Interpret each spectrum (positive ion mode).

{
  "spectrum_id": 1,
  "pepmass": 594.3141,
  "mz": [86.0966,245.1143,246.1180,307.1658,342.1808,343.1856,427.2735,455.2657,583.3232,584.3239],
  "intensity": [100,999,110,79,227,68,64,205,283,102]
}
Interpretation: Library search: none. No formula scored well. Fragments with one fitting formula: 86.0966 C5H12N+. RT 169 s.

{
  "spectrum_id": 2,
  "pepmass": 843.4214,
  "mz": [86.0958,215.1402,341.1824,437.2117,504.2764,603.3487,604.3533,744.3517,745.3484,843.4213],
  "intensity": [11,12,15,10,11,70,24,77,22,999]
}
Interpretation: Likely formula C38H60N8O12 ([M+Na]+, ion C38H60N8NaO12+). Another ion of the same compound would help confirm this. Estimated probability 0.81. RT 174 s.
Fragment ions: 86.0958: C5H12N+; 843.4213: C38H60N8NaO12+ (precursor)

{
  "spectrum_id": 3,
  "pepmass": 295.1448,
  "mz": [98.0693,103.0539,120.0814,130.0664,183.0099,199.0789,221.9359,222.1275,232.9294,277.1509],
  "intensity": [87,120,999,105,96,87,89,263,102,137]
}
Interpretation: Likely formula C18H18N2O2 ([M+H]+, ion C18H19N2O2+). Estimated probability 0.73. RT 208 s.
Fragment ions: 103.0539: C8H7+; 120.0814: C8H10N+; 222.1275: C16H16N+ loss of C2H3NO2

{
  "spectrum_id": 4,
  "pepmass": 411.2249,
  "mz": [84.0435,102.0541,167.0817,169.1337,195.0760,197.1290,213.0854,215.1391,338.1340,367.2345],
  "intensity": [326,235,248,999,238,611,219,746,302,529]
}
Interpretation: Tentative composition C19H31N4O6+. This scan alone may not settle the call. Estimated probability 0.77. RT 176 s.
Fragment ions: 84.0435: C4H6NO+; 102.0541: C4H8NO2+; 167.0817: C8H11N2O2+; 169.1337: C9H17N2O+; 195.0760: C9H11N2O3+; 197.1290: C10H17N2O2+; 215.1391: C10H19N2O3+; 338.1340: C15H20N3O6+ loss of C4H11N; 367.2345: C18H31N4O4+ loss of CO2

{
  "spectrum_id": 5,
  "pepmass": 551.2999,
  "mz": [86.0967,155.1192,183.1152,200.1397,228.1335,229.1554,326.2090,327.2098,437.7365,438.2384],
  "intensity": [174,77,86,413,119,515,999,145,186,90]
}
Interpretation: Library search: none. No formula scored well. Fragments with one fitting formula: 86.0967 C5H12N+. RT 161 s.

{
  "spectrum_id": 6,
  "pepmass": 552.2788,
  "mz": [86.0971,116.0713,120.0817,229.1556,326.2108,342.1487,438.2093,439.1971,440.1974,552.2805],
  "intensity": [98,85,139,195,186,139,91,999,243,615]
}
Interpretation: Likely formula C27H39N5O6 ([M+Na]+, ion C27H39N5NaO6+). This scan alone may not settle the call. Estimated probability 0.88. RT 171 s.
Ranked candidates for C27H39N5O6 [M+Na]+: CCC(C)C(NC(=O)C1CCCN1C(=O)C(Cc1ccccc1)NC(=O)C1CCCN1C(=O)CN)C(=O)O: 9%; CC(C)CC(NC(=O)C1CCCN1C(=O)C(Cc1ccccc1)NC(=O)C1CCCN1C(=O)CN)C(=O)O: 4%; none of these: 87%
Fragment ions: 86.0971: C5H12N+; 116.0713: C5H10NO2+; 120.0817: C8H10N+; 438.2093: C21H29N5NaO4+; 552.2805: C27H39N5NaO6+ (precursor)

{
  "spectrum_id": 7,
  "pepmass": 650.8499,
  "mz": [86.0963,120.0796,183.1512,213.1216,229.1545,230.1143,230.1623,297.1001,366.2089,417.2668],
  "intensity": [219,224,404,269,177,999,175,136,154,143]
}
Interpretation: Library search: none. No formula scored well. Fragments with one fitting formula: 86.0963 C5H12N+. RT 188 s.

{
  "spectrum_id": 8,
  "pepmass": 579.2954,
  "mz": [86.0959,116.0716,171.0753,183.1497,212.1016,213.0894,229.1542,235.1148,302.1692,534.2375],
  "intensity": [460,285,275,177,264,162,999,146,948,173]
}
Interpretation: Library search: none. No formula scored well. Precursor loses C2H7N to 534.2375. Fragments with one fitting formula: 86.0959 C5H12N+. RT 171 s.

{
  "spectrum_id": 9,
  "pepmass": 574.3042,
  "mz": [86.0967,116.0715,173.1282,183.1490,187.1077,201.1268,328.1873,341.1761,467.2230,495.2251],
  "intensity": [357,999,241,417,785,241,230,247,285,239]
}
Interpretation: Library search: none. No formula scored well. Fragments with one fitting formula: 116.0715 C5H10NO2+, 86.0967 C5H12N+. RT 181 s.

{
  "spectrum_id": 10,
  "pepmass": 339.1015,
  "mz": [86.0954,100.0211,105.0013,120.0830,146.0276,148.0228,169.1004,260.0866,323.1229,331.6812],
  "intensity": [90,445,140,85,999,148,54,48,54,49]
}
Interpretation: Likely formula C15H18N2O5S ([M+H]+, ion C15H19N2O5S+). Estimated probability 0.81. RT 176 s.
Fragment ions: 86.0954: C5H12N+; 100.0211: C4H6NS+; 105.0013: C3H5O2S+; 146.0276: C5H8NO2S+; 169.1004: C13H13+

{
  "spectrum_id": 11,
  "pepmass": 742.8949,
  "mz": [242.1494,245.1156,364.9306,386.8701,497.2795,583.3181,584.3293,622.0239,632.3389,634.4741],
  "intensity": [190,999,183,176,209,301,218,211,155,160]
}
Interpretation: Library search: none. No formula scored well. RT 190 s.

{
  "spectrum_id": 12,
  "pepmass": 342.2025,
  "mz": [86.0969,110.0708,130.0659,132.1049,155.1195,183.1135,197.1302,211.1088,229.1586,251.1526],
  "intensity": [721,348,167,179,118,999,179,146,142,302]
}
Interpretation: Tentative composition C16H28N3O5+. Estimated probability 0.71. RT 165 s.
Fragment ions: 86.0969: C5H12N+; 110.0708: C5H8N3+; 130.0659: C9H8N+; 183.1135: C9H15N2O2+; 211.1088: C10H15N2O3+; 229.1586: C14H19N3+•; 251.1526: C14H21NO3+•

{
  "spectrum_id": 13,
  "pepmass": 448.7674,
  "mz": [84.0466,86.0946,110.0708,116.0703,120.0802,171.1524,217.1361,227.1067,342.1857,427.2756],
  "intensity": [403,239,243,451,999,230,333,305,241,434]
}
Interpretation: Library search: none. No formula scored well. Fragments with one fitting formula: 120.0802 C8H10N+, 116.0703 C5H10NO2+, 110.0708 C5H8N3+. RT 178 s.

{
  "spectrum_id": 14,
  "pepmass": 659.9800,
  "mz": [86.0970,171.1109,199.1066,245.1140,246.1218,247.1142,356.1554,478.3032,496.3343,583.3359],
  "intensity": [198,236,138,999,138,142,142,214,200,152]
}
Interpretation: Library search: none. No formula scored well. Fragments with one fitting formula: 86.0970 C5H12N+. RT 195 s.

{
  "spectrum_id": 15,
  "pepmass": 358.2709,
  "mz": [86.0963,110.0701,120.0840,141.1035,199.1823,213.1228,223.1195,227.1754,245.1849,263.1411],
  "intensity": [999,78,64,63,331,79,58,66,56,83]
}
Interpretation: Composition C18H36N3O4+; not identified further. This scan alone may not settle the call. Estimated probability 0.93. RT 163 s.
Ranked candidates for C18H35N3O4 [M+H]+: Leu-leu-leu, CC(C)CC(N)C(=O)NC(CC(C)C)C(=O)NC(CC(C)C)C(=O)O: 29%; Ile-Ile-Ile, CCC(C)C(N)C(=O)NC(C(=O)NC(C(=O)O)C(C)CC)C(C)CC: 9%; Leu-Ile-Ile, CCC(C)C(NC(=O)C(NC(=O)C(N)CC(C)C)C(C)CC)C(=O)O: 5%; Leu-Leu-Ile, CCC(C)C(NC(=O)C(CC(C)C)NC(=O)C(N)CC(C)C)C(=O)O: 4%; Ile-Ile-Leu, CCC(C)C(N)C(=O)NC(C(=O)NC(CC(C)C)C(=O)O)C(C)CC: 3%; none of these: 50%
Fragment ions: 86.0963: C5H12N+; 213.1228: C10H17N2O3+; 227.1754: C12H23N2O2+; 245.1849: C12H25N2O3+

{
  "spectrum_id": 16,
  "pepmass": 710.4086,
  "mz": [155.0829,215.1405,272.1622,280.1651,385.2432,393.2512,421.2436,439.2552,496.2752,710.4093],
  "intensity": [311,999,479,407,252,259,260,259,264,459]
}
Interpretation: Tentatively CC(C)CC(NC(=O)C(NC(=O)C1CCCN1C(=O)C(N)CCC(=O)O)C(C)C)C(=O)NCC(=O)N1CCCC1C(=O)NC(C(=O)O)C(C)C or a related isomer (C33H55N7O10, [M+H]+). Estimated probability 0.51. RT 159 s.
Ranked candidates for C33H55N7O10 [M+H]+: CC(C)CC(NC(=O)C(NC(=O)C1CCCN1C(=O)C(N)CCC(=O)O)C(C)C)C(=O)NCC(=O)N1CCCC1C(=O)NC(C(=O)O)C(C)C: 51%; none of these: 49%
Fragment ions: 215.1405: C13H17N3+•; 272.1622: C13H18N7+; 280.1651: C14H22N3O3+; 710.4093: C33H56N7O10+ (precursor)

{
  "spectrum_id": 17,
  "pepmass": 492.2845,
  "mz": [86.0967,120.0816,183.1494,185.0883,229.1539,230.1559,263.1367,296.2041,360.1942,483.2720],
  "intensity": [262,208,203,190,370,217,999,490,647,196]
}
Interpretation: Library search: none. No formula scored well. Fragments with one fitting formula: 120.0816 C8H10N+, 86.0967 C5H12N+. RT 180 s.

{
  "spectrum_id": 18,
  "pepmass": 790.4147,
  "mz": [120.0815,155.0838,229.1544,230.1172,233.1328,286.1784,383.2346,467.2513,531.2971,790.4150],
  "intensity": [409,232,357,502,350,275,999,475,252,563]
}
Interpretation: Tentatively CCC(C)C(NC(=O)C1CCCN1C(=O)CNC(=O)C1CCCN1C(=O)C(Cc1ccccc1)NC(=O)C1CCCN1C(=O)C(N)Cc1ccc(O)cc1)C(=O)O or a related isomer (C41H55N7O9, [M+H]+). Estimated probability 0.68. RT 178 s.
Ranked candidates for C41H55N7O9 [M+H]+: CCC(C)C(NC(=O)C1CCCN1C(=O)CNC(=O)C1CCCN1C(=O)C(Cc1ccccc1)NC(=O)C1CCCN1C(=O)C(N)Cc1ccc(O)cc1)C(=O)O: 68%; none of these: 32%
Fragment ions: 120.0815: C8H10N+; 229.1544: C11H21N2O3+; 230.1172: C14H16NO2+; 233.1328: C18H17+; 790.4150: C41H56N7O9+ (precursor)

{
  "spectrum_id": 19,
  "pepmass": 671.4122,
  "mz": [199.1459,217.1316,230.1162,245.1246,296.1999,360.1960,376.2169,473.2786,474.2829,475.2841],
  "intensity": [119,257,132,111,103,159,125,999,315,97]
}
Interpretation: Tentative composition C35H55N6O7+. Estimated probability 0.61. RT 188 s.
Ranked candidates for C35H54N6O7 [M+H]+: CC(C)CC(NC(=O)C(Cc1ccccc1)NC(=O)C1CCCN1C(=O)C1CCCN1C(=O)C(NC(=O)C(N)C(C)C)C(C)C)C(=O)O: 19%; none of these: 81%
Fragment ions: 245.1246: C9H17N4O4+; 296.1999: C20H26NO+; 360.1960: C24H26NO2+; 376.2169: C15H30N5O6+; 473.2786: C25H37N4O5+

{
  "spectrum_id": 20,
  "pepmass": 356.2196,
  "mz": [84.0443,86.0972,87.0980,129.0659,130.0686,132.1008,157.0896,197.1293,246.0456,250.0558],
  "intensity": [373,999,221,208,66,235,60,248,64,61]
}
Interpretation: Tentative composition C17H30N3O5+. This scan alone may not settle the call. Estimated probability 0.87. RT 177 s.
Fragment ions: 84.0443: C4H6NO+; 86.0972: C5H12N+; 129.0659: C5H9N2O2+; 197.1293: C10H17N2O2+

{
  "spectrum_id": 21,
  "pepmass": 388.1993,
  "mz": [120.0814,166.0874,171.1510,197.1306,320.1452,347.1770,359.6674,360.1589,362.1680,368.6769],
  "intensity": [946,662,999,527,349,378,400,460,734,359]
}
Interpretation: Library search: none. No formula scored well. Fragments with one fitting formula: 120.0814 C8H10N+. RT 186 s.

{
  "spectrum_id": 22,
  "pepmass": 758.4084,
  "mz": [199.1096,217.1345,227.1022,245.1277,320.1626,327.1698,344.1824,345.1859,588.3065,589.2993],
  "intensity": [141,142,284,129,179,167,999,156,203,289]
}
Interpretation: Likely formula C37H55N7O10 ([M+H]+, ion C37H56N7O10+). Likely class: Carboxylic acids and derivatives. Estimated probability 0.83. RT 168 s.
Ranked candidates for C37H55N7O10 [M+H]+: CC(NC(=O)C(N)C(C)C)C(=O)N1CCCC1C(=O)NC(Cc1ccccc1)C(=O)N1CCCC1C(=O)NC(CCC(=O)O)C(=O)NC(C(=O)O)C(C)C (in silico): 22%; none of these: 78%
Fragment ions: 199.1096: C12H13N3+•; 217.1345: C13H17N2O+; 227.1022: C10H15N2O4+; 245.1277: C14H17N2O2+; 327.1698: C19H23N2O3+; 588.3065: C34H42N3O6+

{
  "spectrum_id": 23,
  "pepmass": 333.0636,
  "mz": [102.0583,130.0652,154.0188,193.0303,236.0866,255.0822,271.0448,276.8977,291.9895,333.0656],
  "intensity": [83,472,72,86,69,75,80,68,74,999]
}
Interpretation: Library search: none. No formula scored well. Fragments with one fitting formula: 130.0652 C9H8N+. RT 203 s.

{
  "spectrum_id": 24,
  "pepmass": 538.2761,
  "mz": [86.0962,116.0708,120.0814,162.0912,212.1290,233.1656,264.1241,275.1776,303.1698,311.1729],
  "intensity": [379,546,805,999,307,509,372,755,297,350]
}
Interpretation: Likely formula C26H39N3O9 ([M+H]+, ion C26H40N3O9+). Likely class: Carboxylic acids and derivatives. Estimated probability 0.83. RT 191 s.
Ranked candidates for C26H39N3O9 [M+H]+: CC(C)CC(NC(=O)C(Cc1ccccc1)NCC(=O)C(O)C(O)C(O)CO)C(=O)N1CCCC1C(=O)O (in silico): 12%; CC(C)CC(NC(=O)C(Cc1ccccc1)NC1OC(CO)C(O)C(O)C1O)C(=O)N1CCCC1C(=O)O (in silico): 3%; none of these: 85%
Fragment ions: 86.0962: C5H12N+; 116.0708: C5H10NO2+; 120.0814: C8H10N+; 162.0912: C10H12NO+; 212.1290: C11H18NO3+; 233.1656: C14H21N2O+; 264.1241: C14H18NO4+; 303.1698: C17H23N2O3+; 311.1729: C16H25NO5+•

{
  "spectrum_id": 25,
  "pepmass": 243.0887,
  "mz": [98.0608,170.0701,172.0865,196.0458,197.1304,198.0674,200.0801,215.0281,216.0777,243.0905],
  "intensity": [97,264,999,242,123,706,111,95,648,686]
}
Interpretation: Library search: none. No formula scored well. Precursor loses HCN to 216.0777, CH3NO to 198.0674. Fragments with one fitting formula: 172.0865 C10H10N3+, 98.0608 C5H8NO+. RT 179 s.

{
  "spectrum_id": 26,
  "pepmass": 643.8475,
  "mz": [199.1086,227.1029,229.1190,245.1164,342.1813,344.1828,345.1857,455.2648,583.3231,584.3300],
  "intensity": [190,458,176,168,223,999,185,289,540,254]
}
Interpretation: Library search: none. No formula scored well. RT 182 s.

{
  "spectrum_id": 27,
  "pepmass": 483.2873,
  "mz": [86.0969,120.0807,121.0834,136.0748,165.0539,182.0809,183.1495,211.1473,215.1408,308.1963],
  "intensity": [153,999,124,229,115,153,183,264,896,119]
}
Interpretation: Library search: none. No formula scored well. Fragments with one fitting formula: 120.0807 C8H10N+, 86.0969 C5H12N+. RT 160 s.

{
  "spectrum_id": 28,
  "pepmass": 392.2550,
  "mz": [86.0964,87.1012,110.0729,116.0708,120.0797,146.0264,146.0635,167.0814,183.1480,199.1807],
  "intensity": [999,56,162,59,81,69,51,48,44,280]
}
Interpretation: Tentative composition C21H34N3O4+. Estimated probability 0.58. RT 168 s.
Ranked candidates for C21H33N3O4 [M+H]+: Leu-Leu-Phe, CC(C)CC(N)C(=O)NC(CC(C)C)C(=O)NC(Cc1ccccc1)C(=O)O: 21%; Leu-Ile-Phe, CCC(C)C(NC(=O)C(N)CC(C)C)C(=O)NC(Cc1ccccc1)C(=O)O: 7%; Ile-Ile-Phe, CCC(C)C(N)C(=O)NC(C(=O)NC(Cc1ccccc1)C(=O)O)C(C)CC: 6%; Ile-Leu-Phe, CCC(C)C(N)C(=O)NC(CC(C)C)C(=O)NC(Cc1ccccc1)C(=O)O: 6%; Leu-Phe-Leu, CC(C)CC(N)C(=O)NC(Cc1ccccc1)C(=O)NC(CC(C)C)C(=O)O: 5%; none of these: 55%
Fragment ions: 86.0964: C5H12N+; 116.0708: C5H10NO2+; 167.0814: C8H11N2O2+; 199.1807: C11H23N2O+

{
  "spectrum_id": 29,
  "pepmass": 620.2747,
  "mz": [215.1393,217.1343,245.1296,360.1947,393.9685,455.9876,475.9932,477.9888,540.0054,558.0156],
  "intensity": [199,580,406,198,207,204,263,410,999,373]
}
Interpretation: Likely formula C29H41N5O8S ([M+H]+, ion C29H42N5O8S+). Much of the strong signal is not assigned to this ion. RT 164 s.

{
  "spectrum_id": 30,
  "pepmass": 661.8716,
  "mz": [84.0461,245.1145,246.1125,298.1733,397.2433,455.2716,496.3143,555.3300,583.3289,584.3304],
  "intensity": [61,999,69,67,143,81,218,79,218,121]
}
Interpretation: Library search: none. No formula scored well. RT 192 s.

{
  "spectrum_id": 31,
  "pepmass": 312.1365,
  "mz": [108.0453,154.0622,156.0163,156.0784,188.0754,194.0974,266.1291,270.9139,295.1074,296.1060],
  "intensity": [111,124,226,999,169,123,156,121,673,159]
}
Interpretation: Likely formula C17H17N3O3 ([M+H]+, ion C17H18N3O3+). This scan alone may not settle the call. Estimated probability 0.71. RT 201 s.
Fragment ions: 108.0453: C6H6NO+; 154.0622: C8H10O3+•; 194.0974: C14H12N+; 266.1291: C16H16N3O+ loss of CH2O2; 295.1074: C17H15N2O3+ loss of NH3

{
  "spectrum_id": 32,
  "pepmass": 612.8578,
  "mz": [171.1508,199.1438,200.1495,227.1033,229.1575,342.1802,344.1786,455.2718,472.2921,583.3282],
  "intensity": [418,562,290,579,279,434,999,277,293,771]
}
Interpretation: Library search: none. No formula scored well. RT 198 s.

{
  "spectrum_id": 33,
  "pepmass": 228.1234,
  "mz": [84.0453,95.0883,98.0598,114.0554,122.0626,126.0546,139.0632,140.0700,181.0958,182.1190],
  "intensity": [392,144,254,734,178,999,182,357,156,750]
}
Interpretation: Likely formula C11H17NO4 ([M+H]+, ion C11H18NO4+). Likely class: Carboxylic acids and derivatives. This scan alone may not settle the call. Estimated probability 0.92. RT 187 s.
Ranked candidates for C11H17NO4 [M+H]+: 2-(2,6-dioxopiperidin-1-yl)-4-methylpentanoic acid, CC(C)CC(C(=O)O)N1C(=O)CCCC1=O: 13%; 2-(2,6-dioxopiperidin-1-yl)-3-methylpentanoic acid, CCC(C)C(C(=O)O)N1C(=O)CCCC1=O: 12%; 2-(2,6-dioxopiperidin-1-yl)hexanoic acid, CCCCC(C(=O)O)N1C(=O)CCCC1=O: 7%; none of these: 68%
Fragment ions: 84.0453: C4H6NO+; 98.0598: C5H8NO+; 114.0554: C5H8NO2+; 126.0546: C6H8NO2+; 139.0632: C7H9NO2+•; 140.0700: C7H10NO2+ loss of C4H8O2

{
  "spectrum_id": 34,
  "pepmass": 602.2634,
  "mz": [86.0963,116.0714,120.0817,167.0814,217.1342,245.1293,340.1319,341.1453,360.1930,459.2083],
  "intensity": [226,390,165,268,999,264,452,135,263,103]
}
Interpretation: Likely formula C29H39N5O7S ([M+H]+, ion C29H40N5O7S+). This scan alone may not settle the call. Estimated probability 0.89. RT 191 s.
Ranked candidates for C29H39N5O7S [M+H]+: CSCCC(NC(=O)C1CCC(=O)N1)C(=O)N1CCCC1C(=O)NC(Cc1ccccc1)C(=O)N1CCCC1C(=O)O (in silico): 18%; none of these: 82%
Fragment ions: 86.0963: C5H12N+; 116.0714: C5H10NO2+; 120.0817: C8H10N+; 167.0814: C8H11N2O2+; 217.1342: C13H17N2O+; 245.1293: C14H17N2O2+; 340.1319: C15H22N3O4S+; 341.1453: C14H21N4O6+

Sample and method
Organism: Prevotella histicola
Mass spectrometer: maXis
This injection: strain: Prevotella histicola F0411; material: bacterial culture; medium: reinforced clostridial medium with bile salts; extract: methanol; time: 72 h anaerobic incubation; method: polar C18 reverse phase, positive ESI, maXis Q-ToF
Data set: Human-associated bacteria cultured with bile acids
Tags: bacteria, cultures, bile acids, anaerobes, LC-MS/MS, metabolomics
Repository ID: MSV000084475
